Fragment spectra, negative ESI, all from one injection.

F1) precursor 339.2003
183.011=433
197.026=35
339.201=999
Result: Tentative composition C19H31O3S-. (p = 0.64). tR 7.9 min. Energy setting: 40.
Fragment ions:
- 339.201 C19H31O3S- (precursor)
- 183.011 C8H7O3S-
Structure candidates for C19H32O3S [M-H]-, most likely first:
- 4-tridecan-3-ylbenzenesulfonic acid, CCCCCCCCCCC(CC)c1ccc(S(=O)(=O)O)cc1, p=11%
- 4-(5-methyldodecan-3-yl)benzenesulfonic acid, CCCCCCCC(C)CC(CC)c1ccc(S(=O)(=O)O)cc1, p=3%
- other, p=86%

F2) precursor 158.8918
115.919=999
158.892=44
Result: Likely inorganic or metal-containing ion. (p = 0.80) The spectrum may be mixed. tR 7.9 min. Energy setting: 40.

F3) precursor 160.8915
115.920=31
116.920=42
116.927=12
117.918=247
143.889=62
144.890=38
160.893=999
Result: Likely inorganic or metal-containing ion. (p = 0.80). tR 8.0 min. Energy setting: 40.

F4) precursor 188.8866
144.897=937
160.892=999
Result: Likely inorganic or metal-containing ion. (p = 0.80). tR 8.0 min. Energy setting: 40.

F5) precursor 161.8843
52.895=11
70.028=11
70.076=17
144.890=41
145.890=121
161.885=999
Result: Likely inorganic or metal-containing ion. (p = 0.65). tR 7.9 min. Energy setting: 40.

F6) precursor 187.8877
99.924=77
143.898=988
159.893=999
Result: Likely inorganic or metal-containing ion. (p = 0.80). tR 8.0 min. Energy setting: 40.

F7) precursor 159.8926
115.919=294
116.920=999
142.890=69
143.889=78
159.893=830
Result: Likely inorganic or metal-containing ion. (p = 0.80). tR 8.0 min. Energy setting: 40.

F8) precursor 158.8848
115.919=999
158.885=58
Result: Likely inorganic or metal-containing ion. (p = 0.80) The spectrum may be mixed. tR 7.9 min. Energy setting: 40.

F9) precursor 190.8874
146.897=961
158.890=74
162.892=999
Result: Likely inorganic or metal-containing ion. (p = 0.80). tR 8.0 min. Energy setting: 40.

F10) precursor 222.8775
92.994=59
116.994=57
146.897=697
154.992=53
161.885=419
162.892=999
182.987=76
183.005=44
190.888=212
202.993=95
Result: Likely inorganic or metal-containing ion. (p = 0.80). tR 7.9 min. Energy setting: 40.

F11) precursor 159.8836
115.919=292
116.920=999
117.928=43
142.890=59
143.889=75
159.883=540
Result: Likely inorganic or metal-containing ion. (p = 0.80) The spectrum may be mixed. tR 7.9 min. Energy setting: 40.

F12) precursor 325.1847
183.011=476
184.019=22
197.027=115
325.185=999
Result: Tentatively 4-dodecan-6-ylbenzenesulfonic acid, CCCCCCC(CCCCC)c1ccc(S(=O)(=O)O)cc1 or a related isomer (C18H30O3S, [M-H]-). Likely class: Benzene and substituted derivatives. (p = 0.52). tR 7.9 min. Energy setting: 40.
Fragment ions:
- 325.185 C18H29O3S- (precursor)
- 197.027 C9H9O3S-
- 183.011 C8H7O3S-
Structure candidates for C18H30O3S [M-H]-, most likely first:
- 4-dodecan-3-ylbenzenesulfonic acid, CCCCCCCCCC(CC)c1ccc(S(=O)(=O)O)cc1, p=30%
- 4-dodecan-2-ylbenzenesulfonic acid, CCCCCCCCCCC(C)c1ccc(S(=O)(=O)O)cc1, p=9%
- 4-dodecan-6-ylbenzenesulfonic acid, CCCCCCC(CCCCC)c1ccc(S(=O)(=O)O)cc1, p=3%
- 4-(4,6,8-trimethylnonan-3-yl)benzenesulfonic acid, CCC(c1ccc(S(=O)(=O)O)cc1)C(C)CC(C)CC(C)C, p=3%
- other, p=55%

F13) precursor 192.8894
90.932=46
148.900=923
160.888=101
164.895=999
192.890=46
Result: Likely inorganic or metal-containing ion. (p = 0.80). tR 7.9 min. Energy setting: 40.

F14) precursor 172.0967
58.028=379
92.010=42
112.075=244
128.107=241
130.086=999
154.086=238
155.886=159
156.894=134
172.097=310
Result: The ion is C8H14NO3-. tR 7.9 min. Energy setting: 40.

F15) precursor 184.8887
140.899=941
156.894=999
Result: Likely inorganic or metal-containing ion. (p = 0.80). tR 8.0 min. Energy setting: 40.

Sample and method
Organism or sample type: Mus musculus
Acquired on: Thermo Q Exactive Plus Orbitrap
This injection: time: 8 weeks post-surgery; material: heart; treatment: sham surgery (control); genotype: Fgf21 floxed control (wild type); method: negative ion mode, reversed phase C18; chromatography: Reversed phase; ACQUITY UPLC CSH C18 (100 x 2.1mm,1.7um)
Dataset: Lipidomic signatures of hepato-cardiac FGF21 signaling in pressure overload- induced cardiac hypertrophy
